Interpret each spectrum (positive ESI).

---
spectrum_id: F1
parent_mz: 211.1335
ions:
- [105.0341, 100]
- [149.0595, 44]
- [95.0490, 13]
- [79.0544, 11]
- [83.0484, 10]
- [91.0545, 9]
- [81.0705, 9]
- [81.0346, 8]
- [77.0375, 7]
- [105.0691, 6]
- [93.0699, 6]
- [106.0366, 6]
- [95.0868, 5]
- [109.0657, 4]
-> C12H19O3+; most likely C12H18O3 as [M+H]+. No structure assigned. Retention 5.0 min.
Fragment ions: 149.0595: C9H9O2+; 109.0657: C7H9O+; 105.0691: C8H9+; 105.0341: C7H5O+; 95.0868: C7H11+; 95.0490: C6H7O+; 93.0699: C7H9+; 91.0545: C7H7+; 83.0484: C5H7O+; 81.0705: C6H9+; 81.0346: C5H5O+; 79.0544: C6H7+; 77.0375: C6H5+

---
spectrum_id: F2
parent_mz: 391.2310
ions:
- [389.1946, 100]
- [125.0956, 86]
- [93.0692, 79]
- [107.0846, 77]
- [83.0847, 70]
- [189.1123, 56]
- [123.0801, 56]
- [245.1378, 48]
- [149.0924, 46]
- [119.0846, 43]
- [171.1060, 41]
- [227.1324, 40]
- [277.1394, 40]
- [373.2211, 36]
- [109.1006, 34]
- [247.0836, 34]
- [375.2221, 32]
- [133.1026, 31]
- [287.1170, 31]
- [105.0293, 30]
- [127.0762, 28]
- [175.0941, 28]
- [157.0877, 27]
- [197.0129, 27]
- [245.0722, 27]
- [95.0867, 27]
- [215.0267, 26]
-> Best ion formula, uncertain: C19H35O8+. A better scan would help confirm this. Retention 4.5 min.
Fragment ions: 373.2211: C19H33O7+; 247.0836: C10H15O7+; 245.1378: C12H21O5+; 189.1123: C9H17O4+; 157.0877: C8H13O3+; 133.1026: C10H13+; 127.0762: C7H11O2+; 125.0956: C8H13O+; 123.0801: C8H11O+; 119.0846: C9H11+; 109.1006: C8H13+; 107.0846: C8H11+; 95.0867: C7H11+; 93.0692: C7H9+; 83.0847: C6H11+

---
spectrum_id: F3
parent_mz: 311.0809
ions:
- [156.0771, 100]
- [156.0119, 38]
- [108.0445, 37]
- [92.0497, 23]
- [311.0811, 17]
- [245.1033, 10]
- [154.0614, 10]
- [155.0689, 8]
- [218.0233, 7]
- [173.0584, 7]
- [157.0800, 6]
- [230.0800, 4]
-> Likely Sulfadimethoxine, COc1cc(NS(=O)(=O)c2ccc(N)cc2)nc(OC)n1 (C12H14N4O4S, [M+H]+). Likely class: Benzene and substituted derivatives. Retention 3.9 min.
Structure candidates for C12H14N4O4S [M+H]+, most likely first: Sulfadimethoxine, COc1cc(NS(=O)(=O)c2ccc(N)cc2)nc(OC)n1: 79%; sulphamoprine, COc1cc(OC)nc(NS(=O)(=O)c2ccc(N)cc2)n1: 9%; Sulfadoxine, COc1ncnc(NS(=O)(=O)c2ccc(N)cc2)c1OC: 5%; something else: 7%
Fragment ions: 311.0811: C12H15N4O4S+ precursor; 245.1033: C12H13N4O2+; 218.0233: C6H8N3O4S+; 156.0771: C6H10N3O2+; 156.0119: C6H6NO2S+; 154.0614: C6H8N3O2+; 108.0445: C6H6NO+; 92.0497: C6H6N+

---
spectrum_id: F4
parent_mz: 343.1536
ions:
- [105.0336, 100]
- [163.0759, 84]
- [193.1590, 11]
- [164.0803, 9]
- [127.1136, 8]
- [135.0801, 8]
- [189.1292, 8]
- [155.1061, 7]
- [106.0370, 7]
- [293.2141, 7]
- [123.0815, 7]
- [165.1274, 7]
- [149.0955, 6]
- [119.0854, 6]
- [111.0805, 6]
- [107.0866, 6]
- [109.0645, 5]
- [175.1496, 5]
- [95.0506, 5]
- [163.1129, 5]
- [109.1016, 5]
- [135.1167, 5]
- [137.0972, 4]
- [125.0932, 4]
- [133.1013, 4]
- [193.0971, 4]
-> C20H23O5+; most likely C20H22O5 as [M+H]+. No structure assigned. Retention 4.3 min.
Structure candidates for C20H22O5 [M+H]+, most likely first: Di(propylene glycol) dibenzoate, CC(COCC(C)OC(=O)c1ccccc1)OC(=O)c1ccccc1: 23%; something else: 77%
Fragment ions: 189.1292: C13H17O+; 175.1496: C13H19+; 165.1274: C11H17O+; 163.1129: C11H15O+; 163.0759: C10H11O2+; 155.1061: C9H15O2+; 149.0955: C10H13O+; 137.0972: C9H13O+; 135.1167: C10H15+; 135.0801: C9H11O+; 133.1013: C10H13+; 127.1136: C8H15O+; 123.0815: C8H11O+; 119.0854: C9H11+; 111.0805: C7H11O+; 109.1016: C8H13+; 109.0645: C7H9O+; 107.0866: C8H11+; 105.0336: C7H5O+; 95.0506: C6H7O+

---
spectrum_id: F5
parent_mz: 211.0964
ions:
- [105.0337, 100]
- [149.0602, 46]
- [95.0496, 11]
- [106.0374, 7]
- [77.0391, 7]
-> Likely 2-(2-Hydroxyethoxy)ethyl benzoate, O=C(OCCOCCO)c1ccccc1 (C11H14O4, [M+H]+). Likely class: Benzene and substituted derivatives. Retention 3.9 min.
Structure candidates for C11H14O4 [M+H]+, most likely first: 2-(2-Hydroxyethoxy)ethyl benzoate, O=C(OCCOCCO)c1ccccc1: 74%; something else: 26%
Fragment ions: 149.0602: C9H9O2+; 105.0337: C7H5O+ benzoyl; 95.0496: C6H7O+; 77.0391: C6H5+ phenyl

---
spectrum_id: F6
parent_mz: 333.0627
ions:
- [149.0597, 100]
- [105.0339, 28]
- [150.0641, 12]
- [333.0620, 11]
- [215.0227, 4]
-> Likely Sulfadimethoxine, COc1cc(NS(=O)(=O)c2ccc(N)cc2)nc(OC)n1 (C12H14N4O4S, [M+Na]+). Likely class: Benzene and substituted derivatives. This ion alone may not settle the call. Retention 3.9 min.
Fragment ions: 333.0620: C12H14N4NaO4S+ precursor; 149.0597: C9H9O2+; 105.0339: C7H5O+

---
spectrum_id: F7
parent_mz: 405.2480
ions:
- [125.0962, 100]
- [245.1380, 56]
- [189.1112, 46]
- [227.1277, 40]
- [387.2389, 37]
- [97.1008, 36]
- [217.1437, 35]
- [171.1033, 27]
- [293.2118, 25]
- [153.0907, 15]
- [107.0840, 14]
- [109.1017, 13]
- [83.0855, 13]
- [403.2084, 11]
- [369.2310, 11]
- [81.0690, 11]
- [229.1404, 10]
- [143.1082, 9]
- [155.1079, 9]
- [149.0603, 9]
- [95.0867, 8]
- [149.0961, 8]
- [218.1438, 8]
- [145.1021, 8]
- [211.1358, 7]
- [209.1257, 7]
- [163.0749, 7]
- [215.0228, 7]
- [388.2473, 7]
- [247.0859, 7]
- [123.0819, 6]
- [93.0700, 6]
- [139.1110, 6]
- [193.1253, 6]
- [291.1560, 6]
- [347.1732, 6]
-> Best ion formula, uncertain: C20H37O8+. Retention 4.7 min.
Fragment ions: 387.2389: C20H35O7+; 369.2310: C20H33O6+; 347.1732: C16H27O8+; 293.2118: C18H29O3+; 245.1380: C12H21O5+; 227.1277: C12H19O4+; 217.1437: C11H21O4+; 189.1112: C9H17O4+; 171.1033: C9H15O3+; 163.0749: C10H11O2+; 155.1079: C9H15O2+; 153.0907: C9H13O2+; 149.0961: C10H13O+; 149.0603: C9H9O2+; 145.1021: C11H13+; 143.1082: C8H15O2+; 139.1110: C9H15O+; 125.0962: C8H13O+; 123.0819: C8H11O+; 109.1017: C8H13+; 107.0840: C8H11+; 97.1008: C7H13+; 95.0867: C7H11+; 93.0700: C7H9+; 83.0855: C6H11+; 81.0690: C6H9+

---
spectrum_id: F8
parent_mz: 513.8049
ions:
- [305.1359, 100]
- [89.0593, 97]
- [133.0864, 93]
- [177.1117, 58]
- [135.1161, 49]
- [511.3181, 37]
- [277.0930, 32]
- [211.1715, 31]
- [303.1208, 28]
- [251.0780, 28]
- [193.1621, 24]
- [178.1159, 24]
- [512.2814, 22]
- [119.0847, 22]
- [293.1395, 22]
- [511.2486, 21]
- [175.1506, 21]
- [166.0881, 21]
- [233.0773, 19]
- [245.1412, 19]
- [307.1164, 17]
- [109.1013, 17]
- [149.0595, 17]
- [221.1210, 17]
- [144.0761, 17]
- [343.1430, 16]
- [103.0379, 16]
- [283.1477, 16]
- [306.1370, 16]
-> By mass alone: 103.0379 C4H7O3+, 89.0593 C4H9O2+. No confident formula. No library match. Retention 3.9 min.

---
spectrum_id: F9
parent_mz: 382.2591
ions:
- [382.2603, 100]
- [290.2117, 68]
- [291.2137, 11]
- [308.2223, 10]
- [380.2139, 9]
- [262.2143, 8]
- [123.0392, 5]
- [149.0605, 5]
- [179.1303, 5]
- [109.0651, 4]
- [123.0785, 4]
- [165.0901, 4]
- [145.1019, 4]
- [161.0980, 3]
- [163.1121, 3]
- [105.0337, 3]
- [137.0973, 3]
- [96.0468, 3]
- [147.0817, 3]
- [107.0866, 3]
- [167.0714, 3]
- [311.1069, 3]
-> C21H36NO5+; most likely C21H35NO5 as [M+H]+. No structure assigned. Retention 4.1 min.
Fragment ions: 382.2603: C21H36NO5+ precursor; 308.2223: C18H30NO3+; 290.2117: C18H28NO2+; 167.0714: C9H11O3+; 165.0901: C10H13O2+; 163.1121: C11H15O+; 161.0980: C11H13O+; 149.0605: C9H9O2+; 147.0817: C10H11O+; 145.1019: C11H13+; 137.0973: C9H13O+; 109.0651: C7H9O+; 107.0866: C8H11+; 105.0337: C7H5O+

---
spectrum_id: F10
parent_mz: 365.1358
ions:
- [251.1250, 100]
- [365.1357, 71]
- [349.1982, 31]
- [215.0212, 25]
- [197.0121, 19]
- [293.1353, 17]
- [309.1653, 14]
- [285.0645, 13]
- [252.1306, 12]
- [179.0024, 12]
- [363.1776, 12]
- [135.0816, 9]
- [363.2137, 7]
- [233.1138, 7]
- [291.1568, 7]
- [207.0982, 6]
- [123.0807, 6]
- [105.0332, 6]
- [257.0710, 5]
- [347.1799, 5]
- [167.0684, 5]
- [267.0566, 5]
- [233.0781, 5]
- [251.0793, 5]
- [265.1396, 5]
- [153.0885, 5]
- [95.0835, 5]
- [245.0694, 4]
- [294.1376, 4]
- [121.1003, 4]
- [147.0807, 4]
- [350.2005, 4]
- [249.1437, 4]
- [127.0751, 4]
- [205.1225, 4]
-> Best ion formula, uncertain: C20H22NaO5+. A better scan would help confirm this. Retention 3.8 min.

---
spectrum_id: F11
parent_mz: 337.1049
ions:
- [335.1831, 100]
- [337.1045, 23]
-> Composition C18H18NaO5+; not identified further. A better scan would help confirm this. Some main peaks are unassigned, so the spectrum may be mixed. Retention 4.3 min.

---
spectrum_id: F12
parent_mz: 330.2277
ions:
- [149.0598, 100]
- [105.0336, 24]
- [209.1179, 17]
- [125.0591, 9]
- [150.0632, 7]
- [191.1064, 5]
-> C17H32NO5+; most likely C17H28O5 as [M+NH4]+. No structure assigned. A better scan would help confirm this. Retention 4.3 min.
Fragment ions: 149.0598: C9H9O2+; 125.0591: C7H9O2+; 105.0336: C7H5O+

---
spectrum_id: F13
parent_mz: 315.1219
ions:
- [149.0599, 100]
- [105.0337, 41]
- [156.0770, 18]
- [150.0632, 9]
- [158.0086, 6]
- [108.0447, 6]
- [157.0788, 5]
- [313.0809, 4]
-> Likely Diethylene glycol dibenzoate, O=C(OCCOCCOC(=O)c1ccccc1)c1ccccc1 (C18H18O5, [M+H]+). A better scan would help confirm this. Retention 3.8 min.
Structure candidates for C18H18O5 [M+H]+, most likely first: Diethylene glycol dibenzoate, O=C(OCCOCCOC(=O)c1ccccc1)c1ccccc1: 81%; something else: 19%
Fragment ions: 149.0599: C9H9O2+; 105.0337: C7H5O+ benzoyl

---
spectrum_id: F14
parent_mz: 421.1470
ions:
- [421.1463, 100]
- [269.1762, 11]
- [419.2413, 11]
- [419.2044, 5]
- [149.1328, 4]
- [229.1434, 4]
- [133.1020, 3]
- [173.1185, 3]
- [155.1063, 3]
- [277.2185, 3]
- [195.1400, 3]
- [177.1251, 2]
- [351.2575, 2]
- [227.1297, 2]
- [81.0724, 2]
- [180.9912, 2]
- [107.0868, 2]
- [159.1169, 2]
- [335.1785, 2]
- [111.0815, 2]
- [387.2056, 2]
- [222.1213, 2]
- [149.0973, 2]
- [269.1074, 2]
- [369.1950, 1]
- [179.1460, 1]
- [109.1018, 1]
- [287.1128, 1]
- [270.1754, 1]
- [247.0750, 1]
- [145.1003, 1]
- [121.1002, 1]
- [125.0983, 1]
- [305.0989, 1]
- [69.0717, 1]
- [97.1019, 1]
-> Best ion formula, uncertain: C19H26NaO9+. A better scan would help confirm this. Retention 4.5 min.
Fragment ions: 421.1463: C19H26NaO9+ precursor; 269.1762: C15H25O4+; 247.0750: C17H11O2+; 227.1297: C12H19O4+; 195.1400: C12H19O2+; 177.1251: C10H18NaO+; 173.1185: C9H17O3+; 159.1169: C12H15+; 149.1328: C11H17+; 149.0973: C10H13O+; 133.1020: C10H13+; 111.0815: C7H11O+; 109.1018: C8H13+; 107.0868: C8H11+; 97.1019: C7H13+; 69.0717: C5H9+

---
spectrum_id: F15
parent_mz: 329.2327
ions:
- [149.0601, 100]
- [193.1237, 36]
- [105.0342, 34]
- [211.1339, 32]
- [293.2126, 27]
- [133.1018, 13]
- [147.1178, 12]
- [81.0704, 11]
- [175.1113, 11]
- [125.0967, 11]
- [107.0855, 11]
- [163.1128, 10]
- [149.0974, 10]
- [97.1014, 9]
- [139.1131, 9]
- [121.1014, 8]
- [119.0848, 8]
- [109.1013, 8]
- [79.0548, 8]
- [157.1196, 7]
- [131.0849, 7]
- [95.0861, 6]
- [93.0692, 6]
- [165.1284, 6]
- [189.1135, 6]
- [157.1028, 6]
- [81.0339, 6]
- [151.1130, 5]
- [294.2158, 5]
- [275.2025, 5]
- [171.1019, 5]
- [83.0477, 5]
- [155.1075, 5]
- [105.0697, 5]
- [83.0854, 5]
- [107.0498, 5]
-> Tentatively the lipid FA 18:2;O3 (C18H32O5, [M+H]+). Retention 5.0 min.
Fragment ions: 293.2126: C18H29O3+; 275.2025: C18H27O2+; 211.1339: C12H19O3+; 189.1135: C9H17O4+; 175.1113: C12H15O+; 171.1019: C9H15O3+; 165.1284: C11H17O+; 163.1128: C11H15O+; 157.1028: C12H13+; 155.1075: C9H15O2+; 151.1130: C10H15O+; 149.0974: C10H13O+; 149.0601: C9H9O2+; 147.1178: C11H15+; 139.1131: C9H15O+; 133.1018: C10H13+; 131.0849: C10H11+; 125.0967: C8H13O+; 121.1014: C9H13+; 119.0848: C9H11+; 109.1013: C8H13+; 107.0855: C8H11+; 107.0498: C7H7O+; 105.0697: C8H9+; 105.0342: C7H5O+; 97.1014: C7H13+; 95.0861: C7H11+; 93.0692: C7H9+; 83.0854: C6H11+; 83.0477: C5H7O+; 81.0704: C6H9+; 81.0339: C5H5O+; 79.0548: C6H7+

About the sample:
Sample origin: Homo sapiens
MS platform: maXis
Preparation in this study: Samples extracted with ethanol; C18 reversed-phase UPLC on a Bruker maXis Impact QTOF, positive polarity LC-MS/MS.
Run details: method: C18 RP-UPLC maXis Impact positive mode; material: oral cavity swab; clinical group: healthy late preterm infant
